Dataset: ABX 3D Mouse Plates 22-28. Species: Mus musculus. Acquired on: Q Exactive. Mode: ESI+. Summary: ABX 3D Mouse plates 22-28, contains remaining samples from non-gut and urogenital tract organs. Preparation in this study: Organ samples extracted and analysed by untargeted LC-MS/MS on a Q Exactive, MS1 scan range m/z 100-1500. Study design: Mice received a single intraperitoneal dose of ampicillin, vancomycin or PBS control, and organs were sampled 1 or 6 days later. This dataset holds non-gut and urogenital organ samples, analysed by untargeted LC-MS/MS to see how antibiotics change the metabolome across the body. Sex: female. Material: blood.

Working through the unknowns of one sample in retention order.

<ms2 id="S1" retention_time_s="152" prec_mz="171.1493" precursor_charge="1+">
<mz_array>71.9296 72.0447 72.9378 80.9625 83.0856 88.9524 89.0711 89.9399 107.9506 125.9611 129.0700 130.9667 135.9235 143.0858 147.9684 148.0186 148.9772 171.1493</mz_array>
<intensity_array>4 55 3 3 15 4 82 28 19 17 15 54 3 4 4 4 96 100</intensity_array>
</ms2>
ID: Ion formula probably C9H19N2O+.

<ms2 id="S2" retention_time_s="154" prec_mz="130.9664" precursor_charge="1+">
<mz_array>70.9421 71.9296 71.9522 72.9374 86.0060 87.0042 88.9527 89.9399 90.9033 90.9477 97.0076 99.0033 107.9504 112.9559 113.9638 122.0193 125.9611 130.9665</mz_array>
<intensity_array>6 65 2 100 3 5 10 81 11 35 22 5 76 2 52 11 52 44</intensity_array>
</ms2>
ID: Reads as inorganic or metal-containing ion.

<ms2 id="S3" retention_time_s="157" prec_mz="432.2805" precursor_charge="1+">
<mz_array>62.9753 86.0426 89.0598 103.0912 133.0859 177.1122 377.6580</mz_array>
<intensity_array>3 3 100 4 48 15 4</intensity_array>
<ann>"" "" "C4H9O2+ (piece *CCOCCO)" "" "C6H13O3+ (piece *CCOCCOCCO)" "C8H17O4+ (piece *CCOCCOCCOCCO)" ""</ann>
</ms2>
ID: Likely Nonaethylene glycol, OCCOCCOCCOCCOCCOCCOCCOCCOCCO (C18H38O10, [M+NH4]+).
Possible structures for C18H38O10 [M+NH4]+ (probability): Nonaethylene glycol, OCCOCCOCCOCCOCCOCCOCCOCCOCCO, p=86% | other, p=14%

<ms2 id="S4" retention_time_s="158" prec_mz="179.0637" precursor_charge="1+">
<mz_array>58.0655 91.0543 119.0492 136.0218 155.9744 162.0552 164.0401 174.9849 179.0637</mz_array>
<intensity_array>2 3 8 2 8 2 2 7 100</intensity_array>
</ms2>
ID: Ion formula probably C9H11N2S+. This spectrum alone may not be enough to confirm it.

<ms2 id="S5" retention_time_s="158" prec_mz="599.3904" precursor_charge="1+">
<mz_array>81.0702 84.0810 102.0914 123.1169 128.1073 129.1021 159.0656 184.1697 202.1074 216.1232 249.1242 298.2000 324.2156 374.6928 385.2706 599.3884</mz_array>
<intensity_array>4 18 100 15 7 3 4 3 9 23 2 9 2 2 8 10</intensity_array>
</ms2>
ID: Small ions: 128.1073 C7H14NO+, 123.1169 C9H15+, 102.0914 C5H12NO+, 84.0810 C5H10N+. Often a marker: 84.0810 (lysine or pipecolate immonium); isomers are possible. Tentative formulas, best first: C31H55N2O9+ (score 0.40, explains 79%). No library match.

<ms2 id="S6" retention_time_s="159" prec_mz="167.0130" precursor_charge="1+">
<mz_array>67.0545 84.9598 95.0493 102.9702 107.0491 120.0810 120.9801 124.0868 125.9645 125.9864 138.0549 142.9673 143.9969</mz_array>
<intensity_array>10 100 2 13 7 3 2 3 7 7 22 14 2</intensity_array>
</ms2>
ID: Reads as calcium adduct ion (CaC5H7N2O2+).

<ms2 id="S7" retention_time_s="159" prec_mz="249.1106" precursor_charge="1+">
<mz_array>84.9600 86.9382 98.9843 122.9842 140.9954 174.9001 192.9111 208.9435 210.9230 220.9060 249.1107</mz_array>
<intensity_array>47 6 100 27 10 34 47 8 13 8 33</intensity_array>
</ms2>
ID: Reads as inorganic or metal-containing ion. This scan alone may not settle the call.

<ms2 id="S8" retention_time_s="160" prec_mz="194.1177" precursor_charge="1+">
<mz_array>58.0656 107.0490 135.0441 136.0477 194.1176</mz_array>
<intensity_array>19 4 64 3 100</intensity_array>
<ann>"C3H8N+" "C7H7O+ (C4H9NO lost)" "C8H7O2+ (C3H9N lost)" "" "C11H16NO2+ precursor"</ann>
</ms2>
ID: Tentatively (4-carboxyphenyl)methyl-trimethylazanium, C[N+](C)(C)Cc1ccc(C(=O)O)cc1 (C11H16NO2, [M]+).
Possible structures for C11H16NO2 [M]+ (probability): (4-carboxyphenyl)methyl-trimethylazanium, C[N+](C)(C)Cc1ccc(C(=O)O)cc1, p=58% | (3-carboxyphenyl)methyl-trimethylazanium, C[N+](C)(C)Cc1cccc(C(=O)O)c1, p=6% | other, p=36%
